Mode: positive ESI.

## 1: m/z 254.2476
#1 mass:57.070; rel:340; ion:C4H9+
#2 mass:69.070; rel:535; ion:C5H9+
#3 mass:81.070; rel:275; ion:C6H9+
#4 mass:83.086; rel:687; ion:C6H11+
#5 mass:95.085; rel:249; ion:C7H11+
#6 mass:97.101; rel:458; ion:C7H13+
#7 mass:135.117; rel:294; ion:C10H15+
#8 mass:219.210; rel:467; ion:C16H27+ loss of H2O + NH3
#9 mass:237.221; rel:331; ion:C16H29O+ loss of NH3
#10 mass:254.248; rel:1000; ion:precursor
Likely formula C16H31NO ([M+H]+, ion C16H32NO+). Class: Fatty Acyls. RT = 7.1 min

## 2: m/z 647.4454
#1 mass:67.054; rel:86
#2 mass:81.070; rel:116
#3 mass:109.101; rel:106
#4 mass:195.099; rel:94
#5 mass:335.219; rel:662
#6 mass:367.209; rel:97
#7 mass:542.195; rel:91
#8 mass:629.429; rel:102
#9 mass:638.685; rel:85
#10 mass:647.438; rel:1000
By mass alone: 109.101 C8H13+, 81.070 C6H9+, 67.054 C5H7+. Formula: undetermined. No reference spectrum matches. RT = 7.5 min

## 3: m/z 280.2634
#1 mass:69.070; rel:579; ion:C5H9+
#2 mass:81.070; rel:748; ion:C6H9+
#3 mass:83.086; rel:570; ion:C6H11+
#4 mass:95.085; rel:811; ion:C7H11+
#5 mass:97.101; rel:353; ion:C7H13+
#6 mass:109.101; rel:604; ion:C8H13+
#7 mass:123.117; rel:344; ion:C9H15+
#8 mass:245.226; rel:858; ion:C18H29+ loss of H2O + NH3
#9 mass:263.237; rel:1000; ion:C18H31O+ loss of NH3
#10 mass:280.263; rel:908; ion:precursor
The ion is C18H34NO+. Class: Fatty Acyls. RT = 7.4 min

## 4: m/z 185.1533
#1 mass:55.055; rel:428; ion:C4H7+
#2 mass:57.070; rel:260; ion:C4H9+
#3 mass:69.070; rel:1000; ion:C5H9+
#4 mass:81.070; rel:268; ion:C6H9+
#5 mass:83.086; rel:902; ion:C6H11+
#6 mass:93.070; rel:414; ion:C7H9+ loss of C4H12O2
#7 mass:97.065; rel:271; ion:C6H9O+ loss of C5H12O
#8 mass:107.085; rel:391; ion:C8H11+ loss of C3H10O2
#9 mass:149.132; rel:850; ion:C11H17+ loss of 2 H2O
#10 mass:167.143; rel:284; ion:C11H19O+ loss of H2O
[M+H]+ of C11H20O2; probably delta-Undecalactone, CCCCCCC1CCCC(=O)O1 or a near isomer. RT = 7.0 min.
Possible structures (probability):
delta-Undecalactone, CCCCCCC1CCCC(=O)O1 as [M+H]+ (25%)
11-hydroxyundecanoic acid, O=C(O)CCCCCCCCCCO as [M+H-H2O]+ (6%)
CCCCCCC1(C)CCC(=O)O1 as [M+H]+ (4%)
something else (65%)

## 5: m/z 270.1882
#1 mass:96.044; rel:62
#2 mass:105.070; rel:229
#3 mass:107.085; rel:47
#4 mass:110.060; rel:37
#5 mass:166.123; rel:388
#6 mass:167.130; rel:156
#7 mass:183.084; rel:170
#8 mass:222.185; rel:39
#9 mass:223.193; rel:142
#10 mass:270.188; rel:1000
Neutral losses: CH4S to 222.185. Tentative formulas, best first: C15H28NOS+, score 0.83. The first would be C15H27NOS as [M+H]+. Assuming C15H28NOS+: fragments: 222.185 C14H24NO+, 183.084 C10H15OS+, 166.123 C10H16NO+, 110.060 C6H8NO+, 107.085 C8H11+, 105.070 C8H9+, 96.044 C5H6NO+. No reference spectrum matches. RT = 6.5 min

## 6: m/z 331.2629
#1 mass:67.054; rel:187; ion:C5H7+
#2 mass:81.070; rel:240; ion:C6H9+
#3 mass:91.054; rel:226; ion:C7H7+
#4 mass:95.085; rel:233; ion:C7H11+
#5 mass:105.070; rel:317; ion:C8H9+
#6 mass:119.086; rel:296; ion:C9H11+
#7 mass:131.085; rel:202; ion:C10H11+
#8 mass:133.101; rel:208; ion:C10H13+
#9 mass:145.101; rel:155; ion:C11H13+
#10 mass:331.263; rel:1000; ion:precursor
Likely formula C22H34O2 ([M+H]+, ion C22H35O2+). Class: Fatty Acyls. RT = 7.1 min

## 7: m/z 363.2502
#1 mass:81.070; rel:24; ion:C6H9+
#2 mass:95.085; rel:19; ion:C7H11+
#3 mass:108.081; rel:24
#4 mass:234.221; rel:39
#5 mass:235.130; rel:33; ion:C12H20NaO3+
#6 mass:253.141; rel:132; ion:C12H22NaO4+
#7 mass:292.227; rel:36
#8 mass:316.201; rel:17
#9 mass:345.277; rel:16
#10 mass:363.250; rel:1000; ion:precursor
Likely formula C20H36O4 ([M+Na]+, ion C20H36NaO4+). Another ion of the same compound would help confirm this. RT = 6.7 min

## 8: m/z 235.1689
#1 mass:57.070; rel:201; ion:C4H9+ (*C(C)(C)C)
#2 mass:67.055; rel:14; ion:C5H7+
#3 mass:81.070; rel:17; ion:C6H9+
#4 mass:93.070; rel:13; ion:C7H9+
#5 mass:95.086; rel:24; ion:C7H11+
#6 mass:121.101; rel:12; ion:C9H13+
#7 mass:123.044; rel:18; ion:C7H7O2+
#8 mass:179.106; rel:295; ion:C11H15O2+ (*c1cc(C=O)cc(C(C)(C)C)c1O)
#9 mass:217.195; rel:23
#10 mass:235.169; rel:1000; ion:precursor
[M+H]+ of C15H22O2, probably 3,5-Ditert-butyl-4-hydroxybenzaldehyde, CC(C)(C)c1cc(C=O)cc(C(C)(C)C)c1O. RT = 6.4 min.
Possible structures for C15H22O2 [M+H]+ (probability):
3,5-Ditert-butyl-4-hydroxybenzaldehyde, CC(C)(C)c1cc(C=O)cc(C(C)(C)C)c1O (86%)
3,5-Di-tert-butylsalicylaldehyde, CC(C)(C)c1cc(C=O)c(O)c(C(C)(C)C)c1 (6%)
something else (8%)

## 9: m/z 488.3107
#1 mass:86.060; rel:38
#2 mass:120.966; rel:68
#3 mass:145.998; rel:102; ion:C2H6NNaO3P+
#4 mass:146.105; rel:30
#5 mass:176.992; rel:419; ion:C3H7NaO5P+
#6 mass:195.003; rel:61; ion:C3H9NaO6P+
#7 mass:365.301; rel:40; ion:C21H42NaO3+
#8 mass:418.787; rel:33
#9 mass:427.259; rel:108; ion:C21H41NaO5P+ loss of C2H7NO
#10 mass:445.268; rel:1000; ion:C21H43NaO6P+ loss of C2H5N
Probably LPE O-18:1, C23H48NO6P, as [M+Na]+. RT = 7.1 min

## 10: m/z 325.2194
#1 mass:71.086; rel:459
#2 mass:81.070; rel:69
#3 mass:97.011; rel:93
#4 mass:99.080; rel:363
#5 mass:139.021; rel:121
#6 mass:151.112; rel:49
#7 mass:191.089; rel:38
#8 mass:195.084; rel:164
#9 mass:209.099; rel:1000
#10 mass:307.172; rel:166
Tentative formulas, best first: C19H33O2S+, score 0.74. Assuming C19H33O2S+: fragments: 209.099 C12H17OS+, 195.084 C11H15OS+, 151.112 C10H15O+, 139.021 C7H7OS+, 99.080 C6H11O+, 97.011 C5H5S+, 81.070 C6H9+, 71.086 C5H11+. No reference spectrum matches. RT = 6.7 min

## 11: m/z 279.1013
#1 mass:67.055; rel:730; ion:C5H7+
#2 mass:81.070; rel:1000; ion:C6H9+
#3 mass:93.070; rel:97; ion:C7H9+
#4 mass:95.085; rel:920
#5 mass:107.085; rel:99
#6 mass:109.101; rel:357
#7 mass:121.101; rel:100
#8 mass:123.117; rel:224
#9 mass:137.132; rel:148
#10 mass:173.132; rel:96
Tentative composition C18H15O3+. RT = 6.3 min

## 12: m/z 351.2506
#1 mass:67.055; rel:67; ion:C5H7+
#2 mass:81.070; rel:87; ion:C6H9+
#3 mass:91.054; rel:43; ion:C7H7+
#4 mass:93.070; rel:68; ion:C7H9+
#5 mass:95.086; rel:51; ion:C7H11+
#6 mass:105.070; rel:57; ion:C8H9+
#7 mass:107.085; rel:44; ion:C8H11+
#8 mass:121.101; rel:47; ion:C9H13+
#9 mass:334.274; rel:47
#10 mass:351.250; rel:1000; ion:precursor
Tentative composition C19H36NaO4+. Another ion of the same compound would help confirm this. RT = 6.7 min

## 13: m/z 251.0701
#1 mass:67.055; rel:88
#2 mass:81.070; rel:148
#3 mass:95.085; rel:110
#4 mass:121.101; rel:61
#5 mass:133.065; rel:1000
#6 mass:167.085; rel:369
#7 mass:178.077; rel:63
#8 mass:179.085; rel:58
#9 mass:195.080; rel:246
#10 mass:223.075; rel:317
The ion is C16H11O3+. RT = 6.3 min

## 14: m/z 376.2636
#1 mass:86.060; rel:1000; ion:C4H8NO+
#2 mass:105.070; rel:144; ion:C8H9+
#3 mass:119.085; rel:339; ion:C9H11+
#4 mass:122.096; rel:91; ion:C8H12N+
#5 mass:145.101; rel:803; ion:C11H13+
#6 mass:159.117; rel:294; ion:C12H15+
#7 mass:230.154; rel:97; ion:C15H20NO+
#8 mass:278.219; rel:87
#9 mass:358.311; rel:166
#10 mass:376.265; rel:126; ion:precursor
Tentative composition C26H34NO+. RT = 7.4 min

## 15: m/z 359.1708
#1 mass:105.037; rel:128
#2 mass:151.112; rel:154; ion:C10H15O+
#3 mass:173.045; rel:99; ion:C7H9O5+
#4 mass:185.045; rel:130; ion:C8H9O5+
#5 mass:203.056; rel:311; ion:C8H11O6+
#6 mass:221.066; rel:117; ion:C8H13O7+
#7 mass:245.066; rel:1000; ion:C10H13O7+
#8 mass:293.211; rel:216
#9 mass:294.279; rel:118
#10 mass:295.282; rel:326
Tentative composition C17H27O8+. A better scan would help confirm this. RT = 6.5 min

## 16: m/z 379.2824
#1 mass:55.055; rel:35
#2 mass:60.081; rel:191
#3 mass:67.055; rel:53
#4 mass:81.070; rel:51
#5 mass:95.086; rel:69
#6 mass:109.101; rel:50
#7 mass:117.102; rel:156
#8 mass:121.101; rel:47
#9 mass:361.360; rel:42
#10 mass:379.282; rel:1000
By mass alone: 121.101 C9H13+, 117.102 C5H13N2O+, 109.101 C8H13+, 95.086 C7H11+, 81.070 C6H9+, 67.055 C5H7+, 60.081 C3H10N+, 55.055 C4H7+. Formula: undetermined. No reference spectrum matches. RT = 7.5 min

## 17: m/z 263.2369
#1 mass:67.055; rel:276; ion:C5H7+
#2 mass:81.070; rel:528; ion:C6H9+
#3 mass:93.070; rel:178; ion:C7H9+
#4 mass:95.085; rel:586; ion:C7H11+
#5 mass:109.101; rel:413; ion:C8H13+
#6 mass:121.101; rel:201; ion:C9H13+
#7 mass:123.117; rel:202; ion:C9H15+
#8 mass:133.101; rel:220; ion:C10H13+
#9 mass:245.226; rel:562; ion:C18H29+ loss of H2O
#10 mass:263.237; rel:1000; ion:precursor
The ion is C18H31O+. Class: Fatty Acyls. RT = 6.4 min

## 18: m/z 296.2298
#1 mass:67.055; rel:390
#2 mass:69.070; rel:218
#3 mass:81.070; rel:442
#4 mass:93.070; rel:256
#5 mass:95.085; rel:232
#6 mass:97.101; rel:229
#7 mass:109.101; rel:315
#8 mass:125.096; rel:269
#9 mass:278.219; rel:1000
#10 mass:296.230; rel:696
The ion is C18H31O3+. What was isolated is the M+1 isotope of that ion. RT = 7.0 min

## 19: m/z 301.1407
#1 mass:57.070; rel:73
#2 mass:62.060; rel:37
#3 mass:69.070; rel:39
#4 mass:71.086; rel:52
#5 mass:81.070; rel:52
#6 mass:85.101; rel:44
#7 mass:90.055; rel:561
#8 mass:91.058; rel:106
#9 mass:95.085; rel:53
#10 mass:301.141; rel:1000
Tentative composition C16H22NaO4+. A better scan would help confirm this. RT = 6.8 min

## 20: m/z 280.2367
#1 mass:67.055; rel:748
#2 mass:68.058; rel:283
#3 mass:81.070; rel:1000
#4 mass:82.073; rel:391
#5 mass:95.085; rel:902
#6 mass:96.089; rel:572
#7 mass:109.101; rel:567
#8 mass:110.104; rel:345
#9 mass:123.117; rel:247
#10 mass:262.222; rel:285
By mass alone: 123.117 C9H15+, 109.101 C8H13+, 95.085 C7H11+, 81.070 C6H9+, 67.055 C5H7+. Formula: undetermined. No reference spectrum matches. RT = 6.7 min

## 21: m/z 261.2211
#1 mass:67.054; rel:114; ion:C5H7+
#2 mass:81.070; rel:155; ion:C6H9+
#3 mass:93.070; rel:136; ion:C7H9+
#4 mass:95.085; rel:182; ion:C7H11+
#5 mass:107.085; rel:140; ion:C8H11+
#6 mass:121.101; rel:198; ion:C9H13+
#7 mass:131.085; rel:149; ion:C10H11+
#8 mass:135.117; rel:147; ion:C10H15+
#9 mass:243.210; rel:290; ion:C18H27+ loss of H2O
#10 mass:261.221; rel:1000; ion:precursor
A weak lead: FA 18:3, C18H30O2, [M+H-H2O]+. RT = 7.3 min

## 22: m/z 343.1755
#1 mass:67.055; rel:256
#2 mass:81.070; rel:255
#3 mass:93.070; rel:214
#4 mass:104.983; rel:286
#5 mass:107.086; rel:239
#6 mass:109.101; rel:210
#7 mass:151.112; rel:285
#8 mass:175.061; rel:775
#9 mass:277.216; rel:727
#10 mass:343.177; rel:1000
Tentative formulas, best first: C18H31O2S2+, score 0.86. Assuming C18H31O2S2+: assigned ions: 277.216 C18H29O2+, 175.061 C8H15S2+, 151.112 C10H15O+, 109.101 C8H13+, 107.086 C8H11+, 104.983 C3H5S2+, 93.070 C7H9+, 81.070 C6H9+, 67.055 C5H7+. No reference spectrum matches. RT = 7.0 min

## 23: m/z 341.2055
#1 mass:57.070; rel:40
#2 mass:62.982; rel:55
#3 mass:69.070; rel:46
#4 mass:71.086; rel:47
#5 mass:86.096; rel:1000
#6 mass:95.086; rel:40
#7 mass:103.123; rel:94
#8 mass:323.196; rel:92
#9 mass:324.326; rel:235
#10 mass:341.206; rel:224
By mass alone: 103.123 C5H15N2+, 86.096 C5H12N+. Formula: undetermined. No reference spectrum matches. RT = 6.4 min

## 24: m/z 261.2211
#1 mass:81.070; rel:297; ion:C6H9+
#2 mass:93.070; rel:393; ion:C7H9+
#3 mass:95.085; rel:255; ion:C7H11+
#4 mass:107.085; rel:326; ion:C8H11+
#5 mass:121.101; rel:300; ion:C9H13+
#6 mass:131.085; rel:246; ion:C10H11+
#7 mass:135.117; rel:264; ion:C10H15+
#8 mass:145.101; rel:225; ion:C11H13+
#9 mass:243.211; rel:785; ion:C18H27+ loss of H2O
#10 mass:261.221; rel:1000; ion:precursor
A weak lead: FA 18:3, C18H30O2, [M+H-H2O]+. RT = 6.5 min

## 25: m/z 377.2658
#1 mass:67.055; rel:587; ion:C5H7+
#2 mass:71.086; rel:394; ion:C5H11+
#3 mass:81.070; rel:517; ion:C6H9+
#4 mass:93.070; rel:392; ion:C7H9+
#5 mass:95.086; rel:440; ion:C7H11+
#6 mass:109.101; rel:422; ion:C8H13+
#7 mass:151.112; rel:1000; ion:C10H15O+
#8 mass:153.091; rel:629; ion:C9H13O2+
#9 mass:277.217; rel:642; ion:C18H29O2+
#10 mass:377.270; rel:686; ion:precursor
Tentative composition C21H38NaO4+. Another ion of the same compound would help confirm this. RT = 7.5 min

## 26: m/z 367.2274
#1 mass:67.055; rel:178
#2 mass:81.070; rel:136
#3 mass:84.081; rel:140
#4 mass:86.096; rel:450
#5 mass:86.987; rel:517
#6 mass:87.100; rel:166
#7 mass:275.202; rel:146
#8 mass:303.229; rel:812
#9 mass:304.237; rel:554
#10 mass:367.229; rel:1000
By mass alone: 86.096 C5H12N+, 84.081 C5H10N+, 81.070 C6H9+, 67.055 C5H7+. Formula: undetermined. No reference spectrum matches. RT = 6.3 min

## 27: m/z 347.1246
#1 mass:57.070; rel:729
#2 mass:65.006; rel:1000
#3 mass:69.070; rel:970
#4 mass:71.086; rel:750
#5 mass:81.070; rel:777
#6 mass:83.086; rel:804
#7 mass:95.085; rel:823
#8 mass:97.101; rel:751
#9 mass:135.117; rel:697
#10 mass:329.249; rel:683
By mass alone: 135.117 C10H15+, 97.101 C7H13+, 95.085 C7H11+, 83.086 C6H11+, 81.070 C6H9+, 71.086 C5H11+, 69.070 C5H9+, 57.070 C4H9+. Formula: undetermined. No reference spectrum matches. RT = 6.3 min

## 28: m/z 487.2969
#1 mass:57.070; rel:334; ion:C4H9+
#2 mass:263.047; rel:359; ion:C13H12O4P+
#3 mass:319.109; rel:495; ion:C17H20O4P+
#4 mass:375.172; rel:1000; ion:C21H28O4P+
#5 mass:431.235; rel:158; ion:C25H36O4P+ loss of C4H8
[M+H]+ of C29H43O4P; best candidate, uncertain: CC(C)(C)c1cc2c(c(C(C)(C)C)c1)OP(=O)(O)Oc1c(cc(C(C)(C)C)cc1C(C)(C)C)C2. Class: Organic phosphoric acids and derivatives. RT = 7.3 min.
Possible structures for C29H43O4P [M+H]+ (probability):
CC(C)(C)c1cc2c(c(C(C)(C)C)c1)OP(=O)(O)Oc1c(cc(C(C)(C)C)cc1C(C)(C)C)C2 (54%)
CC(C)(C)c1ccc2c(C(C)(C)C)c1Cc1c(C(C)(C)C)ccc(c1C(C)(C)C)OP(=O)(O)O2 (4%)
COP1(=O)Oc2c(cc(C(C)(C)C)cc2C(C)(C)C)-c2cc(C(C)(C)C)cc(C(C)(C)C)c2O1 (4%)
CC(C)(C)c1cc2c(c(C(C)(C)C)c1)Cc1c(cc(C(C)(C)C)cc1C(C)(C)C)OP(=O)(O)O2 (4%)
something else (34%)

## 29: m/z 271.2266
#1 mass:81.070; rel:426; ion:C6H9+
#2 mass:85.101; rel:380; ion:C6H13+
#3 mass:87.026; rel:342
#4 mass:93.070; rel:467; ion:C7H9+
#5 mass:95.085; rel:404; ion:C7H11+
#6 mass:166.123; rel:596
#7 mass:167.126; rel:1000
#8 mass:168.134; rel:488
#9 mass:184.087; rel:380
#10 mass:224.196; rel:435
Tentative composition C16H31O3+. RT = 6.5 min

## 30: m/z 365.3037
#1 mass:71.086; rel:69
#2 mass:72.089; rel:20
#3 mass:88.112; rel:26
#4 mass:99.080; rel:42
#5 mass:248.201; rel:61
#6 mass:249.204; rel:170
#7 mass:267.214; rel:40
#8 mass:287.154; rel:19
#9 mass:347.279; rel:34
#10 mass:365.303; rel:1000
By mass alone: 99.080 C6H11O+, 88.112 C5H14N+, 71.086 C5H11+. Formula: undetermined. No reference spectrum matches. RT = 7.4 min

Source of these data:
Source given for the study: environmental samples
MS platform: Q Exactive
Method: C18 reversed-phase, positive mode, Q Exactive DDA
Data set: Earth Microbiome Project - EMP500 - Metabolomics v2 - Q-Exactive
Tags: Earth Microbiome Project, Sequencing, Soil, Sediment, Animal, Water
